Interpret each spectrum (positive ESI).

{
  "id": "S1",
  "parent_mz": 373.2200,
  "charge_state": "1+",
  "peak_list": {"83.0857": [1.00, "C6H11+"], "97.1013": [0.57, "C7H13+"], "125.0962": [0.51, "C8H13O+"], "175.0967": [0.45, "C8H15O4+"], "373.2207": [0.40, "precursor"], "111.0804": [0.33, "C7H11O+"], "55.0548": [0.30, "C4H7+"], "69.0702": [0.25, "C5H9+"], "107.0856": [0.25, "C8H11+"], "189.1124": [0.21, "C9H17O4+"]}
}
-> Ion formula probably C19H33O7+. (p = 0.88). Retention time: 3.5 min.

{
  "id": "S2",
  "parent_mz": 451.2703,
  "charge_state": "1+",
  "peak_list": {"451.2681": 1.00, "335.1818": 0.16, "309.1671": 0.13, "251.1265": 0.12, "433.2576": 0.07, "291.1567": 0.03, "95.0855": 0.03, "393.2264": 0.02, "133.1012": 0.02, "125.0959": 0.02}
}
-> Fragments with one fitting formula: 133.1012 C10H13+, 95.0855 C7H11+. Retention time: 3.7 min.

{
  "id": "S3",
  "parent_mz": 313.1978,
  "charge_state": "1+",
  "peak_list": {"313.1983": [1.00, "precursor"], "248.9009": 0.15, "266.9109": 0.11, "95.0857": [0.10, "C7H11+"], "192.9105": 0.09, "109.1012": [0.08, "C8H13+"], "81.0700": [0.08, "C6H9+"], "84.9598": 0.08, "277.2157": 0.07, "271.1510": [0.07, "C12H24NaO5+"]}
}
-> Likely formula C15H30O5 ([M+Na]+, ion C15H30NaO5+). This ion alone may not settle the call. (p = 0.91). Retention time: 3.7 min.

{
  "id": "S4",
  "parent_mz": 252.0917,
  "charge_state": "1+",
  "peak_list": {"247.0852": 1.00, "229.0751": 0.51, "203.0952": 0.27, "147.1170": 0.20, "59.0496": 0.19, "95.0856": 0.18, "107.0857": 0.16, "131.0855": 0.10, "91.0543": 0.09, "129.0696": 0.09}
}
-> Fragments with one fitting formula: 147.1170 C11H15+, 131.0855 C10H11+, 107.0857 C8H11+, 95.0856 C7H11+, 91.0543 C7H7+, 59.0496 C3H7O+. Retention time: 3.5 min.

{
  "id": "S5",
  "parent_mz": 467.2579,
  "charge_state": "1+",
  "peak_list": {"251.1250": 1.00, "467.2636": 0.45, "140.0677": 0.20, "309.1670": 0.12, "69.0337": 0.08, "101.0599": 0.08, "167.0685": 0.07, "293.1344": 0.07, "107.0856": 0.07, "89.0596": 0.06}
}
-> Fragments with one fitting formula: 107.0856 C8H11+, 89.0596 C4H9O2+. Retention time: 3.6 min.

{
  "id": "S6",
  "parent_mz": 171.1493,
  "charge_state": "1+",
  "peak_list": {"171.1492": [1.00, "precursor"], "88.9527": 0.89, "89.0710": [0.85, "C3H9N2O+"], "72.0447": [0.53, "C3H6NO+"], "83.0857": [0.30, "C6H11+"], "148.9773": 0.27, "55.0548": [0.26, "C4H7+"], "97.1014": [0.25, "C7H13+"], "106.9632": 0.21, "107.0856": [0.16, "C8H11+"]}
}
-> Composition C9H19N2O+; not identified further. (p = 0.96). Retention time: 3.5 min.
Chance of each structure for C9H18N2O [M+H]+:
- 3-Cyclohexyl-1,1-dimethylurea, CN(C)C(=O)NC1CCCCC1: 0.36
- not listed: 0.64

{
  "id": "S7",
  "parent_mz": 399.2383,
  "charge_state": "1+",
  "peak_list": {"399.2364": [1.00, "precursor"], "183.0998": [0.10, "C8H16NaO3+"], "239.1258": [0.10, "C11H20NaO4+"], "125.0963": [0.07, "C8H13O+"], "217.1441": [0.06, "C11H21O4+"], "97.1013": [0.06, "C7H13+"], "137.0597": [0.04, "C8H9O2+"], "99.0443": [0.03, "C5H7O2+"], "147.0654": [0.03, "C6H11O4+"], "55.0548": [0.03, "C4H7+"]}
}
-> Ion formula probably C19H36NaO7+. Retention time: 3.6 min.

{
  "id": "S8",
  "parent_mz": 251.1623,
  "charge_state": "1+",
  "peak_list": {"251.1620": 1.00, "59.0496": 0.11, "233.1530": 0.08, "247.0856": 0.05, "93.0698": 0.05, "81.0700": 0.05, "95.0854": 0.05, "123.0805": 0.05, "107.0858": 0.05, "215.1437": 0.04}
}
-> Mass differences fit H2O to 233.1530. Fragments with one fitting formula: 95.0854 C7H11+, 93.0698 C7H9+, 81.0700 C6H9+, 59.0496 C3H7O+. Retention time: 3.5 min.

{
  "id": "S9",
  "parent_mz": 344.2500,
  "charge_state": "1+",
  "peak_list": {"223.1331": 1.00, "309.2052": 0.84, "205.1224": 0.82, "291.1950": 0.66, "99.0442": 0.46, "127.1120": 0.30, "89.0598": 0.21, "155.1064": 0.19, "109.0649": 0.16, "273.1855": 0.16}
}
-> Fragments with one fitting formula: 89.0598 C4H9O2+. Possible markers: 89.0598 (polyethylene glycol unit). Retention time: 3.6 min.

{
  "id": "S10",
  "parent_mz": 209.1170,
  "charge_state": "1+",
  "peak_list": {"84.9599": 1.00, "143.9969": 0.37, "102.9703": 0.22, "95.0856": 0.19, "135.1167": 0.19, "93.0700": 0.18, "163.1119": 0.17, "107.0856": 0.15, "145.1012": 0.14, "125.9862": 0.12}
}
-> Ion formula probably C12H17O3+. Some main peaks are unassigned, so the spectrum may be mixed. Retention time: 3.4 min.

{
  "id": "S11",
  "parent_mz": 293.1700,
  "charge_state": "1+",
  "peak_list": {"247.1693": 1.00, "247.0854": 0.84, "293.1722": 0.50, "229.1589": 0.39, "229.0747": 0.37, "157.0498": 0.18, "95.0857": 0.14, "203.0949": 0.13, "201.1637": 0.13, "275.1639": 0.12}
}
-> Ion formula probably C15H26NaO4+. This spectrum alone may not be enough to confirm it. Retention time: 3.5 min.

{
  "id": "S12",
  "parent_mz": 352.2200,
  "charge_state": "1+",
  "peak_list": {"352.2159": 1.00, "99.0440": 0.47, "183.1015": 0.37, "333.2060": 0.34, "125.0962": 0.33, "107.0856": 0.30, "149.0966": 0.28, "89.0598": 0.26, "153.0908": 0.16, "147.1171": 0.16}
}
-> Ion formula probably C20H31O5+. What was isolated is the M+1 isotope of that ion. (p = 0.64). Retention time: 3.6 min.

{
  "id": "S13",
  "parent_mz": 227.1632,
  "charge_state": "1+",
  "peak_list": {"84.9599": 1.00, "163.0023": 0.74, "109.1012": [0.70, "C8H13+"], "209.1528": [0.54, "C13H21O2+"], "107.0858": [0.48, "C8H11+"], "162.0074": 0.48, "95.0856": [0.38, "C7H11+"], "125.0966": [0.36, "C8H13O+"], "163.1118": [0.36, "C11H15O+"], "81.0699": [0.35, "C6H9+"]}
}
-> Likely formula C13H22O3 ([M+H]+, ion C13H23O3+). A better scan would help confirm this. (p = 0.85). Retention time: 3.6 min.

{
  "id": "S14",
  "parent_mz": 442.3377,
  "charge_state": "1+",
  "peak_list": {"59.0497": [1.00, "C3H7O+"], "117.0910": [0.38, "C6H13O2+"], "175.1330": [0.13, "C9H19O3+"], "57.0340": [0.07, "C3H5O+"], "233.1750": [0.04, "C12H25O4+"], "115.0754": 0.03, "425.3111": 0.03, "99.0806": 0.02, "251.1842": 0.01, "133.0646": 0.01}
}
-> Likely PPG (7), CC(O)COC(C)COC(C)COC(C)COC(C)COC(C)COC(C)CO (C21H44O8, [M+NH4]+). Likely class: Organooxygen compounds. (p = 0.86). Retention time: 3.5 min.
Chance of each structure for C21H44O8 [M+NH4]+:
- PPG (7), CC(O)COC(C)COC(C)COC(C)COC(C)COC(C)COC(C)CO: 0.86
- CC(O)COCC(C)OCC(C)OCC(C)OCC(C)OCC(C)OCC(C)O: 0.03
- not listed: 0.11

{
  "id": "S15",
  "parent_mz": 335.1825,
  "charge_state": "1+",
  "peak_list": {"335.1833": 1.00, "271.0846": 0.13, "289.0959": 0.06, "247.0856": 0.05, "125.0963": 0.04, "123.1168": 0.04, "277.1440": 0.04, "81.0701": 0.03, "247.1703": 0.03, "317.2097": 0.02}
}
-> Ion formula probably C19H27O5+. A better scan would help confirm this. Retention time: 3.4 min.

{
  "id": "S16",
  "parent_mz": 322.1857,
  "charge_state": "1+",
  "peak_list": {"157.0496": [1.00, "C7H9O4+"], "203.0915": [0.28, "C9H15O5+"], "123.0803": [0.14, "C8H11O+"], "95.0856": [0.14, "C7H11+"], "135.0806": [0.12, "C9H11O+"], "305.1739": 0.12, "145.1006": [0.12, "C11H13+"], "81.0699": [0.11, "C6H9+"], "95.0490": [0.10, "C6H7O+"], "109.0649": [0.08, "C7H9O+"]}
}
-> Likely formula C14H24O7 ([M+NH4]+, ion C14H28NO7+). (p = 0.81). Retention time: 3.4 min.

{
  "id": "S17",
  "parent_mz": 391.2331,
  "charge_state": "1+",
  "peak_list": {"149.0235": [1.00, "C8H5O3+"], "373.2235": [0.16, "C19H33O7+"], "83.0857": [0.15, "C6H11+"], "71.0858": [0.13, "C5H11+"], "125.0962": [0.12, "C8H13O+"], "245.1384": [0.11, "C12H21O5+"], "57.0704": [0.11, "C4H9+"], "167.0341": [0.09, "C8H7O4+"], "111.0806": [0.09, "C7H11O+"], "97.1013": [0.08, "C7H13+"]}
}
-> Ion formula probably C19H35O8+. Retention time: 3.6 min.

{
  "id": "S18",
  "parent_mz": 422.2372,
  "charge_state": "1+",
  "peak_list": {"213.1123": [1.00, "C11H17O4+"], "227.1280": [0.78, "C12H19O4+"], "245.1384": [0.59, "C12H21O5+"], "387.2026": [0.55, "C19H31O8+"], "231.1229": [0.49, "C11H19O5+"], "217.1076": [0.47, "C10H17O5+"], "175.0970": [0.42, "C8H15O4+"], "83.0857": [0.37, "C6H11+"], "125.0961": [0.36, "C8H13O+"], "143.0707": [0.35, "C7H11O3+"]}
}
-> Ion formula probably C19H36NO9+. Retention time: 3.5 min.

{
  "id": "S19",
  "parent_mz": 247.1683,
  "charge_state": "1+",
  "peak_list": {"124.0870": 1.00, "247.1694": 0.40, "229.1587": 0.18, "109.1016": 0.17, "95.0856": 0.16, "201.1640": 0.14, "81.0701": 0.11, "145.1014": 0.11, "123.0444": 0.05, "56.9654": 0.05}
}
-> Composition C16H23O2+; not identified further. Retention time: 3.5 min.

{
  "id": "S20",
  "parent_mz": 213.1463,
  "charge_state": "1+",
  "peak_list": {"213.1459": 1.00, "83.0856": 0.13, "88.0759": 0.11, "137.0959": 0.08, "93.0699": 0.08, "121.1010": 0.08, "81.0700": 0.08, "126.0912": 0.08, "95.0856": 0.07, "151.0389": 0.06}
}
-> Ion formula probably C10H22NaO3+. This ion alone may not settle the call. Retention time: 3.4 min.

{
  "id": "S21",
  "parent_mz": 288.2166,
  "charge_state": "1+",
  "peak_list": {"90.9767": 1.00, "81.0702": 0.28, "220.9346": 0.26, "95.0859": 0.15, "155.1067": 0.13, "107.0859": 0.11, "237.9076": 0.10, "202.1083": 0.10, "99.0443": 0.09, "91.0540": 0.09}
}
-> Ion formula probably C15H30NO4+. Some main peaks are unassigned, so the spectrum may be mixed. Retention time: 3.4 min.

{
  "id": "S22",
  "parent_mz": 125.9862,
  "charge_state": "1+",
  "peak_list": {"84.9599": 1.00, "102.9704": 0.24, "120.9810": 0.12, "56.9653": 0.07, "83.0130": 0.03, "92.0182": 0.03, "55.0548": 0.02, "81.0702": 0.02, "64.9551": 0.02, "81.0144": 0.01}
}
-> Reads as calcium adduct ion (CaC3H4NO2+). (p = 0.65). Retention time: 3.6 min.

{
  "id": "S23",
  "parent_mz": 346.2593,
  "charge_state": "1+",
  "peak_list": {"125.0961": [1.00, "C8H13O+"], "311.2208": [0.81, "C18H31O4+"], "293.2107": [0.51, "C18H29O3+"], "155.1068": [0.38, "C9H15O2+"], "127.1118": [0.30, "C8H15O+"], "275.2002": [0.28, "C18H27O2+"], "99.0441": [0.19, "C5H7O2+"], "193.1584": 0.19, "123.0804": [0.18, "C8H11O+"], "109.1013": [0.18, "C8H13+"]}
}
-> Likely formula C18H32O5 ([M+NH4]+, ion C18H36NO5+). (p = 0.89). Retention time: 3.4 min.

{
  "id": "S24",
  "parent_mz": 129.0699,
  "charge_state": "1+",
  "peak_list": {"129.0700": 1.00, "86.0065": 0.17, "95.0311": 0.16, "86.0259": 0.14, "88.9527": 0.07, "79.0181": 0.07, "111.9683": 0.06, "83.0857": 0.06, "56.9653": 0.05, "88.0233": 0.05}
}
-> Ion formula probably C10H9+. Retention time: 3.7 min.

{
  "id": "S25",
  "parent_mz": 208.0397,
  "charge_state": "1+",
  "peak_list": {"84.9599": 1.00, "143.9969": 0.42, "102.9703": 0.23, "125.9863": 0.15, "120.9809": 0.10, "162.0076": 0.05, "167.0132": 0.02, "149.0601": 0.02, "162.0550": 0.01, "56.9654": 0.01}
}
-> Reads as calcium adduct ion (CaC7H10N3O2+). (p = 0.80). Retention time: 3.6 min.

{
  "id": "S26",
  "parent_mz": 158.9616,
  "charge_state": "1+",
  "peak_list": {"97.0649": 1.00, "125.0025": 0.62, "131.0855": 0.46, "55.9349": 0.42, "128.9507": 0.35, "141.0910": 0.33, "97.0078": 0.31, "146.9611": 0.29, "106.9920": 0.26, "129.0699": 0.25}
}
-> Reads as iron adduct ion (FeC3H5NO3+). (p = 0.97). Retention time: 3.6 min.

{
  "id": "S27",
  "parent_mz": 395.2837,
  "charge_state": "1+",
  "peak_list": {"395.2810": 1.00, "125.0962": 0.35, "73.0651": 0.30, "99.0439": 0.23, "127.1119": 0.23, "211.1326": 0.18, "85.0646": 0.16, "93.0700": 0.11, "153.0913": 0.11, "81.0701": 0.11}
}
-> Fragments with one fitting formula: 93.0700 C7H9+, 81.0701 C6H9+, 73.0651 C4H9O+. Retention time: 3.6 min.

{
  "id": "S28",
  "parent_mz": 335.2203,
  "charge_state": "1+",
  "peak_list": {"335.2195": [1.00, "precursor"], "277.1772": [0.40, "C15H26NaO3+"], "247.1694": [0.14, "C16H23O2+"], "248.1723": 0.07, "271.0842": 0.07, "317.2096": [0.06, "C18H30NaO3+"], "123.0807": [0.06, "C8H11O+"], "123.1167": [0.06, "C9H15+"], "81.0700": [0.05, "C6H9+"], "95.0855": [0.03, "C7H11+"]}
}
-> Ion formula probably C18H32NaO4+. (p = 0.74). Retention time: 3.5 min.

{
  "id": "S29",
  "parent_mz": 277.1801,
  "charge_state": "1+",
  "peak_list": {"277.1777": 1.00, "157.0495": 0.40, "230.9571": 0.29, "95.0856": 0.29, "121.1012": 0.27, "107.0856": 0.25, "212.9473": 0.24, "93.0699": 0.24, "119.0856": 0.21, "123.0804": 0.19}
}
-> Fragments with one fitting formula: 119.0856 C9H11+, 107.0856 C8H11+, 95.0856 C7H11+, 93.0699 C7H9+. Retention time: 3.5 min.

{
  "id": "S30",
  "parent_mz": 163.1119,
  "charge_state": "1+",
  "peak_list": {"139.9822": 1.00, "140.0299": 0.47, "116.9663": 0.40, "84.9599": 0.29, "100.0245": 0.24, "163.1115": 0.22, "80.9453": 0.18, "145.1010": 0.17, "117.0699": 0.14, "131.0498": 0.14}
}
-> Composition C11H15O+; not identified further. Some main peaks are unassigned, so the spectrum may be mixed. Retention time: 3.4 min.

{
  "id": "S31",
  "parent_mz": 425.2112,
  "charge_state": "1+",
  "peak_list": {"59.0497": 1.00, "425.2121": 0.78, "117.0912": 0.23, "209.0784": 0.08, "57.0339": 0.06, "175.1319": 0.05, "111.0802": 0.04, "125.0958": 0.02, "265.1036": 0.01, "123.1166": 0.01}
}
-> Fragments with one fitting formula: 59.0497 C3H7O+, 57.0339 C3H5O+. Retention time: 3.5 min.

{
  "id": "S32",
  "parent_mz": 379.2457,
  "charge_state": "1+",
  "peak_list": {"379.2470": [1.00, "precursor"], "125.0963": [0.44, "C8H13O+"], "107.0855": [0.27, "C8H11+"], "95.0855": [0.22, "C7H11+"], "93.0699": [0.21, "C7H9+"], "81.0701": [0.18, "C6H9+"], "109.0649": [0.11, "C7H9O+"], "149.0963": [0.11, "C10H13O+"], "71.0495": [0.10, "C4H7O+"], "133.1012": [0.10, "C10H13+"]}
}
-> Likely formula C22H34O5 ([M+H]+, ion C22H35O5+). (p = 0.76). Retention time: 3.5 min.

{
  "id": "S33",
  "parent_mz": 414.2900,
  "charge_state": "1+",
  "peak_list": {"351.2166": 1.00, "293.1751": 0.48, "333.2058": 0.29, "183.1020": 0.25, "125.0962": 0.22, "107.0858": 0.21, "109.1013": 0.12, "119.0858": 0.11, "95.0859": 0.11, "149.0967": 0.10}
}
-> Fragments with one fitting formula: 149.0967 C10H13O+, 119.0858 C9H11+, 109.1013 C8H13+, 107.0858 C8H11+, 95.0859 C7H11+. Retention time: 3.5 min.

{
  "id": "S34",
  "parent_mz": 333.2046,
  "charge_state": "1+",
  "peak_list": {"333.2041": [1.00, "precursor"], "269.1899": [0.20, "C19H25O+"], "95.0854": [0.18, "C7H11+"], "81.0702": [0.16, "C6H9+"], "245.1902": [0.12, "C17H25O+"], "109.1013": [0.11, "C8H13+"], "123.1169": [0.11, "C9H15+"], "107.0859": [0.11, "C8H11+"], "315.1939": [0.09, "C20H27O3+"], "123.0805": [0.05, "C8H11O+"]}
}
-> Composition C20H29O4+; not identified further. A better scan would help confirm this. (p = 0.95). Retention time: 3.6 min.

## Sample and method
Sample origin: Homo sapiens
Mass spectrometer: Q Exactive
Method: C18 positive ESI, Q Exactive
Dataset: Amerindians UrbanizationGradient
Tags: feces, urine, skin, urban
